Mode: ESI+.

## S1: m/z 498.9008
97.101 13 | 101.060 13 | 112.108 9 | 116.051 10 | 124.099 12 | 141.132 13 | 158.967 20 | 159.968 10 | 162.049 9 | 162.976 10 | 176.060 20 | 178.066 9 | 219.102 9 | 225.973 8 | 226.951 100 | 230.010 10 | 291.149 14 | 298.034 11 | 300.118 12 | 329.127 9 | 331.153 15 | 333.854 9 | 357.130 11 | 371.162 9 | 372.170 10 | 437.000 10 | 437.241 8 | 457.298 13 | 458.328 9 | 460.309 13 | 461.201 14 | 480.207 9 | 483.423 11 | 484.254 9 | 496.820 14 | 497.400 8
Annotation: Low-mass fragments fit 101.060 C5H9O2+, 97.101 C7H13+. Elutes at 713 s.

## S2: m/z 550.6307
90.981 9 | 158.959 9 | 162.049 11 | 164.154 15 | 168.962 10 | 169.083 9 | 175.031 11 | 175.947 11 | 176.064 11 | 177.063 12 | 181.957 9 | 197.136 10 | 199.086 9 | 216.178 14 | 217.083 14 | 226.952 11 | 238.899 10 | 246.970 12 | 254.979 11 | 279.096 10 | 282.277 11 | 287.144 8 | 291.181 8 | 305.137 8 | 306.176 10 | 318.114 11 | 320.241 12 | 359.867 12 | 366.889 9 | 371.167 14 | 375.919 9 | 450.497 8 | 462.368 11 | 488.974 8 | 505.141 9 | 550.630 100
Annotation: Tentative composition C38H80N+. A better scan would help confirm this. Much of the strong signal is not assigned to this ion. Elutes at 726 s.

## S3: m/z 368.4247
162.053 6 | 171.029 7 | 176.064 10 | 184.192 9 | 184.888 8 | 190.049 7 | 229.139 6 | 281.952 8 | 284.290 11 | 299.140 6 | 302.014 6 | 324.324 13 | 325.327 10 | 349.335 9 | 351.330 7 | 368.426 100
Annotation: Tentative composition C25H54N+. A better scan would help confirm this. Elutes at 727 s.

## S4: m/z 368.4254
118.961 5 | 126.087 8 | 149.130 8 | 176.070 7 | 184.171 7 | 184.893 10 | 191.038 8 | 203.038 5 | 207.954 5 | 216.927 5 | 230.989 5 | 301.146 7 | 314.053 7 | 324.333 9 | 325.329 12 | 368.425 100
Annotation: Tentative composition C25H54N+. A better scan would help confirm this. Elutes at 761 s.

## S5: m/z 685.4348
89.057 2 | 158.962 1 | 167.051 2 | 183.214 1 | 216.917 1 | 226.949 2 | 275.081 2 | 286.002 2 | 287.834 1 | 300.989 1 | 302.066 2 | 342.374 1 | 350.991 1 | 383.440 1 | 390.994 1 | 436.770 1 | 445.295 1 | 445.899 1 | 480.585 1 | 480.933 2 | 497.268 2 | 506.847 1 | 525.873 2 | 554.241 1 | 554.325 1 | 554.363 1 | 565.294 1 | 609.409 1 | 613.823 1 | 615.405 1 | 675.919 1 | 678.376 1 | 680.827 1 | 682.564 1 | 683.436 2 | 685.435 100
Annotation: Tentative composition C42H63NaO4P+. Another ion of the same compound would help confirm this. Elutes at 777 s.

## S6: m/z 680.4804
148.117 9 | 150.090 13 "C9H12NO+" | 158.966 9 | 159.114 8 | 166.084 8 | 175.031 8 | 200.130 12 | 215.056 8 | 217.979 8 | 218.913 9 | 226.949 24 | 242.949 10 | 254.283 8 "C17H36N+" | 439.197 19 | 440.972 8 | 450.263 8 | 465.088 8 | 477.900 8 | 482.545 10 | 492.402 8 | 495.268 72 "C30H40O4P+ (C12H27N lost)" | 496.268 26 | 551.328 86 "C34H48O4P+ (C8H19N lost)" | 552.330 23 | 553.341 9 "C34H50O4P+ (C8H17N lost)" | 591.033 8 | 607.387 100 "C38H56O4P+ (C4H11N lost)" | 608.393 28 | 609.401 17 "C38H58O4P+ (C4H9N lost)" | 660.927 8 | 663.449 51 "C42H64O4P+ (NH3 lost)" | 665.452 26 | 677.415 38 | 677.476 9 | 678.633 8 | 680.475 8 "C42H67NO4P+ precursor"
Annotation: Tentative composition C42H67NO4P+. Class: Organic phosphoric acids and derivatives. Elutes at 778 s.

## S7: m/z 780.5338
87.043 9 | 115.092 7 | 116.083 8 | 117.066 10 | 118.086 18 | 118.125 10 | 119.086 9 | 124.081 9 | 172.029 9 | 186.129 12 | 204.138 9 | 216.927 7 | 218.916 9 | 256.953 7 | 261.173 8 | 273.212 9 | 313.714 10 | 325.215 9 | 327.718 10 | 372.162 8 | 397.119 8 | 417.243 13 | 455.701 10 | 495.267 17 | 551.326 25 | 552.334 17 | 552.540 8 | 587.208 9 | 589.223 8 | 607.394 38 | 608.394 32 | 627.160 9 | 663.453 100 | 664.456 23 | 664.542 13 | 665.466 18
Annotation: Low-mass fragments fit 119.086 C9H11+, 118.086 C5H12NO2+, 87.043 C4H7O2+. Elutes at 781 s.

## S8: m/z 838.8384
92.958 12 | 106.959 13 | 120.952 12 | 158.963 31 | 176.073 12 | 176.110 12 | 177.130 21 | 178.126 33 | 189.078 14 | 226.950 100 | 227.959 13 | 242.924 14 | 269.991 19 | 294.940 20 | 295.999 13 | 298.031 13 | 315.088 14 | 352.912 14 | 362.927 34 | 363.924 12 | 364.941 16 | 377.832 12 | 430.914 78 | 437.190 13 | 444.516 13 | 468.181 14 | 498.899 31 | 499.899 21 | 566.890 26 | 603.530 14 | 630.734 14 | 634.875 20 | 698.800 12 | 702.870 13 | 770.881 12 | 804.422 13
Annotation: Reads as salt cluster ion (C12H12O24Na13+). A better scan would help confirm this. Elutes at 791 s.

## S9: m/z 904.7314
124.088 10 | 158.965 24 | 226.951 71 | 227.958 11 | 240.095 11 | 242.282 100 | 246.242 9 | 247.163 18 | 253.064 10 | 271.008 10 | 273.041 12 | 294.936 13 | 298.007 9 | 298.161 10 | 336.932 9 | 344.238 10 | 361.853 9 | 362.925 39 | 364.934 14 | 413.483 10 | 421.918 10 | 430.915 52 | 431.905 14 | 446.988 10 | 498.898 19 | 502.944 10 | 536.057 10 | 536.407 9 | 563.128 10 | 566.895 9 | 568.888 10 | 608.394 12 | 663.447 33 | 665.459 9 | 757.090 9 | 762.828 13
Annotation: Tentative composition C58H98NO6+. A better scan would help confirm this. Much of the strong signal is not assigned to this ion. Elutes at 792 s.

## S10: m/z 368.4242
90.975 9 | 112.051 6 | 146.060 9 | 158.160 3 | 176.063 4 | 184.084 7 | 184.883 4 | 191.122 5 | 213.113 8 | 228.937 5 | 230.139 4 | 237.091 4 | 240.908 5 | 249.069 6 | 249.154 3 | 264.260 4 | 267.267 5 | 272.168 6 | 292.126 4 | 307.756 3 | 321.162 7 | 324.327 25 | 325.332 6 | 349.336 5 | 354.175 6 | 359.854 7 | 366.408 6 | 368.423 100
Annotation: Tentative composition C25H54N+. A better scan would help confirm this. Elutes at 793 s.

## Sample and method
Organism: Pseudomonas aeruginosa
Acquired on: maXis
Preparation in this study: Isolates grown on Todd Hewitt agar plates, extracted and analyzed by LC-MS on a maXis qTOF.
Medium: Todd Hewitt agar
Material: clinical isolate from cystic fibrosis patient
Project: CF Strains Todd Hewitt Agar
Tags: Cystic fibrosis, bacterial isolates
